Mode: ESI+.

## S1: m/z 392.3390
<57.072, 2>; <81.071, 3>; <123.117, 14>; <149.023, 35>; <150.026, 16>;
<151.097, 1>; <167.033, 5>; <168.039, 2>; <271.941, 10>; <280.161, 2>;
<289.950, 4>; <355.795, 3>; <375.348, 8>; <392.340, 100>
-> Small ions: 168.039 C6H6N3O3+, 123.117 C9H15+, 81.071 C6H9+. RT 3.8 min.

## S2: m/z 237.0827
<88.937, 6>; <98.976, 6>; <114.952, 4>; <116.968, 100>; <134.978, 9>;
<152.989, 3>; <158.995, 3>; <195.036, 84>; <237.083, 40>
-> Reads as calcium adduct ion (CaC8H21O3S+). Confidence 0.93. RT 4.4 min.

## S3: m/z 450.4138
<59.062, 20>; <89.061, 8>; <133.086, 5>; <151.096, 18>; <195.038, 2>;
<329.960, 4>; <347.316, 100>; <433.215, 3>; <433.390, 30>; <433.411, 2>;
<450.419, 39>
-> Tentative composition C25H56NO5+. Confidence 0.61. RT 3.9 min.
Peak formulas, by exact mass: 450.419: C25H56NO5+ precursor | 433.390: C25H53O5+ (loss of NH3) | 347.316: C20H43O4+ | 151.096: C6H15O4+

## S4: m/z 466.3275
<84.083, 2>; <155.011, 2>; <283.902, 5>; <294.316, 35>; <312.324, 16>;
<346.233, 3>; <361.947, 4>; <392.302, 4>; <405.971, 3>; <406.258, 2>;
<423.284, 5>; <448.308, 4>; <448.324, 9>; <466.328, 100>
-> The ion is C23H49NO6P+. A better scan would help confirm this. Confidence 0.90. RT 3.0 min.
Peak formulas, by exact mass: 466.328: C23H49NO6P+ precursor | 312.324: C20H42NO+ | 294.316: C20H40N+ | 155.011: C3H8O5P+

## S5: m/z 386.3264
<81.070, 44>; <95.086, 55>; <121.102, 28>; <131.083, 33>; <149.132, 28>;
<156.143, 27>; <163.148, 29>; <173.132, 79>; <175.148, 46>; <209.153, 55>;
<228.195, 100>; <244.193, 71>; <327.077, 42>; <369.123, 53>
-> Small ions: 173.132 C13H17+, 163.148 C12H19+, 149.132 C11H17+, 121.102 C9H13+, 95.086 C7H11+, 81.070 C6H9+. RT 3.1 min.

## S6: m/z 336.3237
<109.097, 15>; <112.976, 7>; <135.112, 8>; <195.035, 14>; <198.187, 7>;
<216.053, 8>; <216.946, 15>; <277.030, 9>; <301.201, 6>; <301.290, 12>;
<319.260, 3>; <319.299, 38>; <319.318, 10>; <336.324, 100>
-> The ion is C22H42NO+. A better scan would help confirm this. RT 3.4 min.

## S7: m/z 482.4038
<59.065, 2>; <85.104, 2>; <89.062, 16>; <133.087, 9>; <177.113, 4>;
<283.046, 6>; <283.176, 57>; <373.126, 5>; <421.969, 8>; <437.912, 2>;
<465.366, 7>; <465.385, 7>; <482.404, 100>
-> C25H56NO7+; most likely C25H52O7 as [M+NH4]+. No structure assigned. A better scan would help confirm this. Confidence 0.89. RT 4.5 min.
Chance of each structure for C25H52O7 [M+NH4]+: CCCCCCCCCCCCCOCCOCCOCCOCCOCCOCCO: 21% | CCCCCCCCCCCC(C)OCCOCCOCCOCCOCCOCCO (in silico): 7% | other: 72%
Peak formulas, by exact mass: 482.404: C25H56NO7+ precursor | 283.176: C12H27O7+

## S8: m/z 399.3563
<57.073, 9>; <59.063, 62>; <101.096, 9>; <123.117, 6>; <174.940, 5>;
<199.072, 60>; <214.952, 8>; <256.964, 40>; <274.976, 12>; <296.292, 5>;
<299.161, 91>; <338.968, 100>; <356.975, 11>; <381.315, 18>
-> Small ions: 123.117 C9H15+, 101.096 C6H13O+. RT 3.5 min.

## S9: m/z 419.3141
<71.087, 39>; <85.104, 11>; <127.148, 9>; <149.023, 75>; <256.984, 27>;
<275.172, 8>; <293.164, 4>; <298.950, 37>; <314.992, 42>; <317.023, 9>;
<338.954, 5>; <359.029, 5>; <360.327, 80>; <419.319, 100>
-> Small ions: 127.148 C9H19+, 71.087 C5H11+. RT 4.5 min.

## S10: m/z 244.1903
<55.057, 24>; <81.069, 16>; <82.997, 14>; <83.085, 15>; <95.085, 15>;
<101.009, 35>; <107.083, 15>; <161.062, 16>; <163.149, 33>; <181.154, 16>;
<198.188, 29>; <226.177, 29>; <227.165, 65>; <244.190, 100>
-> The ion is C13H26NO3+. RT 3.4 min.

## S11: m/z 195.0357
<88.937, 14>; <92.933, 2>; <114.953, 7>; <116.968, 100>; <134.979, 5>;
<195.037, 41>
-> Reads as inorganic or metal-containing ion. Confidence 0.80. RT 4.4 min.

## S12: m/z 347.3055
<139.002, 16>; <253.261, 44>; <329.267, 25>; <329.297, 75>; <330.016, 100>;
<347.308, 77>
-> Tentative composition C20H41O4+. The selected precursor is its M+2 isotope peak. RT 3.3 min.

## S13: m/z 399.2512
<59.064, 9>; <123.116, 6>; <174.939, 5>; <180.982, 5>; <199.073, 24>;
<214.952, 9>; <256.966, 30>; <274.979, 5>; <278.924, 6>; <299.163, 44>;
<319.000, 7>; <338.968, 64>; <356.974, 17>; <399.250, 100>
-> The ion is C18H40O7P+. RT 4.4 min.

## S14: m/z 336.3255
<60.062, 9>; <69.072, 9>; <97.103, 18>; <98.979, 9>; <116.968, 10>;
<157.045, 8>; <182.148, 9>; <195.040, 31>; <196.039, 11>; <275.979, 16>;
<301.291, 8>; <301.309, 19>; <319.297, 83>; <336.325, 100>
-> Tentative composition C22H42NO+. RT 4.4 min.

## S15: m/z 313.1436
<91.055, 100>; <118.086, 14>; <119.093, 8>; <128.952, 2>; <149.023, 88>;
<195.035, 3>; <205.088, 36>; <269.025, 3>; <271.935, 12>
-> Tentative composition C19H21O4+. This spectrum alone may not be enough to confirm it. Confidence 0.68. RT 4.4 min.
Chance of each structure for C19H20O4 [M+H]+: Benzyl butyl phthalate, CCCCOC(=O)c1ccccc1C(=O)OCc1ccccc1: 56% | other: 44%
Peak formulas, by exact mass: 149.023: C8H5O3+ | 91.055: C7H7+

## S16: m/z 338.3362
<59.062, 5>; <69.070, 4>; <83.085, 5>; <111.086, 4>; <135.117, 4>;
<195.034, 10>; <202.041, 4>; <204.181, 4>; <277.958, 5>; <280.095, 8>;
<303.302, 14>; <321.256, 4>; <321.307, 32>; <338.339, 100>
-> Small ions: 135.117 C10H15+, 83.085 C6H11+, 69.070 C5H9+. RT 3.9 min.

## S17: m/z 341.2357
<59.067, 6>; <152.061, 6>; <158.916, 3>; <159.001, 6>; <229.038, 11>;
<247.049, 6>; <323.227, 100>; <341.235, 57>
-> Reads as calcium adduct ion (CaC18H37O3+). Confidence 0.53. RT 3.3 min.

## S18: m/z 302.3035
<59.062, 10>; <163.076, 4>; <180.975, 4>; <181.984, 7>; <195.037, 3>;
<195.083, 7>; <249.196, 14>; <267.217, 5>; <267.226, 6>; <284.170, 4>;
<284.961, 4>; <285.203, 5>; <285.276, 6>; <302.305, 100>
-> Tentative composition C18H40NO2+. A better scan would help confirm this. RT 3.2 min.

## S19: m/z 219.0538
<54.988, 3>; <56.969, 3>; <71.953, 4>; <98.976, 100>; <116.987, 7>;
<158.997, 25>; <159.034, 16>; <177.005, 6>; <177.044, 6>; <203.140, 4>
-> Reads as metal adduct ion. Confidence 0.60. RT 4.4 min.

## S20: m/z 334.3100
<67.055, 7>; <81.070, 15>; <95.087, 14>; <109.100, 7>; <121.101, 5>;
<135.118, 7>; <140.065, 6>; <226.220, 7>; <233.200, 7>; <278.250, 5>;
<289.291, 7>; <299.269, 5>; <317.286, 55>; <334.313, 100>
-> Precursor loses NH3 to 317.286, CH3NO to 289.291. Ranked ion formulas (unconfirmed): C22H40NO+ (50% of fragment height). Top candidate: [M+H]+ of C22H39NO. Assuming C22H40NO+: main product ions: 317.286 C22H37O+, 121.101 C9H13+, 109.100 C8H13+, 95.087 C7H11+, 81.070 C6H9+, 67.055 C5H7+. RT 3.3 min.

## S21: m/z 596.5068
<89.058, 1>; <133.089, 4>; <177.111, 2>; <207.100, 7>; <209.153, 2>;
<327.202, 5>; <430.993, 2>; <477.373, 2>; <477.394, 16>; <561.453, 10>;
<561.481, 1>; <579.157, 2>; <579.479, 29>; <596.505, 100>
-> [M+NH4]+ of C32H66O8; a weak lead is CCCCCCCCCCCCCCCCCCOCCOCCOCCOCCOCCOCCOCCO or something close to it. Class: Organooxygen compounds. A better scan would help confirm this. Confidence 0.58. RT 4.4 min.
Chance of each structure for C32H66O8 [M+NH4]+: CCCCCCCCCCCCCCCCCCOCCOCCOCCOCCOCCOCCOCCO: 58% | other: 42%
Peak formulas, by exact mass: 596.505: C32H70NO8+ precursor | 579.479: C32H67O8+ (loss of NH3) | 327.202: C14H31O8+ | 209.153: C13H21O2+

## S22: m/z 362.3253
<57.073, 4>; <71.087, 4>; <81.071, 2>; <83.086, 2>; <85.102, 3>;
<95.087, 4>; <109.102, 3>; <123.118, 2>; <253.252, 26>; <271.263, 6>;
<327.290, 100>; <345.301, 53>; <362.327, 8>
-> Probably MG 17:0, C20H40O4, as [M+NH4]+. Confidence 0.83. RT 3.3 min.
Peak formulas, by exact mass: 362.327: C20H44NO4+ precursor | 345.301: C20H41O4+ (loss of NH3) | 327.290: C20H39O3+ (loss of H2O + NH3) | 271.263: C17H35O2+ (loss of C3H9NO2) | 253.252: C17H33O+

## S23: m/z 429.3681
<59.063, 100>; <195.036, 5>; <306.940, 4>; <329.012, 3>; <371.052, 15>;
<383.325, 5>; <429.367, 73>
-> Tentative composition C24H49N2O4+. Another ion of the same compound would help confirm this. Some main peaks are unassigned, so the spectrum may be mixed. RT 3.5 min.

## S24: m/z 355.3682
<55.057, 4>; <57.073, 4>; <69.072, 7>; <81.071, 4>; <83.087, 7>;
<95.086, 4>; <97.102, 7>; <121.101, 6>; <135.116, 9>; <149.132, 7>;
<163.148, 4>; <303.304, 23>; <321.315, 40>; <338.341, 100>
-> Tentative composition C22H47N2O+. Confidence 0.81. RT 4.6 min.
Peak formulas, by exact mass: 338.341: C22H44NO+ (loss of NH3) | 149.132: C11H17+ | 135.116: C10H15+ | 121.101: C9H13+ | 97.102: C7H13+ | 95.086: C7H11+

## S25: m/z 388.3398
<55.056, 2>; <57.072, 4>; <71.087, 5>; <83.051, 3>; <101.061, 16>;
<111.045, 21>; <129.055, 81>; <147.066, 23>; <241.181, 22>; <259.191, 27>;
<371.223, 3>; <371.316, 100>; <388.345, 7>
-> Likely Di(2-ethylhexyl) adipate, CCCCC(CC)COC(=O)CCCCC(=O)OCC(CC)CCCC (C22H42O4, [M+NH4]+). Class: Fatty Acyls. Confidence 0.74. RT 4.1 min.
Chance of each structure for C22H42O4 [M+NH4]+: Di(2-ethylhexyl) adipate, CCCCC(CC)COC(=O)CCCCC(=O)OCC(CC)CCCC: 74% | Dioctyl adipate, CCCCCCCCOC(=O)CCCCC(=O)OCCCCCCCC: 7% | other: 19%
Peak formulas, by exact mass: 388.345: C22H46NO4+ precursor | 371.316: C22H43O4+ (loss of NH3) | 259.191: C14H27O4+ (*OC(=O)CCCCC(=O)OCC(CC)CCCC) | 147.066: C6H11O4+ | 129.055: C6H9O3+ | 111.045: C6H7O2+ | 101.061: C5H9O2+

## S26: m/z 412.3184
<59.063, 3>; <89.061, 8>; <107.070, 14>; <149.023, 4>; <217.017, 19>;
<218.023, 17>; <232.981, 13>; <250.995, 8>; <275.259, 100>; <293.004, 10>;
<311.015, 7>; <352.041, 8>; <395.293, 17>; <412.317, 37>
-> Precursor loses NH3 to 395.293. Small ions: 107.070 C4H11O3+, 89.061 C4H9O2+. Ranked ion formulas (unconfirmed): C22H42N3O4+ (59% of fragment height). RT 3.2 min.

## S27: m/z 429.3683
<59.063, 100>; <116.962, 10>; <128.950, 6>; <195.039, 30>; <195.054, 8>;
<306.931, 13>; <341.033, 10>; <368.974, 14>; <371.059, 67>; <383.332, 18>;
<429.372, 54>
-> The ion is C24H49N2O4+. Another ion of the same compound would help confirm this. RT 4.1 min.

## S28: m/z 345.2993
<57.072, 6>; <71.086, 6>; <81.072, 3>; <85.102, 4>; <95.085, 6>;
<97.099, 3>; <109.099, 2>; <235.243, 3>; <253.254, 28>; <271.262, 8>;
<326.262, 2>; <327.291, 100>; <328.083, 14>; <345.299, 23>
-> Tentatively the lipid MG 17:0 (C20H40O4, [M+H]+). Confidence 0.62. RT 3.3 min.
Peak formulas, by exact mass: 345.299: C20H41O4+ precursor | 327.291: C20H39O3+ (loss of H2O) | 271.262: C17H35O2+ (loss of C3H6O2) | 253.254: C17H33O+ (loss of C3H8O3) | 95.085: C7H11+ | 85.102: C6H13+ | 71.086: C5H11+

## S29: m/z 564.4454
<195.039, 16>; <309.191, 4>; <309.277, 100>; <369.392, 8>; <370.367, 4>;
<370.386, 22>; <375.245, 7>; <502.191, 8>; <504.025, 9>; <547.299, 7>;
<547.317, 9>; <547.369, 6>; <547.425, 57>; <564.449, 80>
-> [M+NH4]+ of C30H58O8; a weak lead is CCCCCCCCC=CCCCCCCCC(=O)OCCOCCOCCOCCOCCOCCO or something close to it. A better scan would help confirm this. Confidence 0.69. RT 3.2 min.
Chance of each structure for C30H58O8 [M+NH4]+: CCCCCCCCC=CCCCCCCCC(=O)OCCOCCOCCOCCOCCOCCO: 69% | other: 31%
Peak formulas, by exact mass: 564.449: C30H62NO8+ precursor | 309.277: C20H37O2+ | 309.191: C14H29O7+

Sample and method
Species: Mus musculus
Sample: material: Retina; method: positive ion mode; genotype: db/m control; health: control
Data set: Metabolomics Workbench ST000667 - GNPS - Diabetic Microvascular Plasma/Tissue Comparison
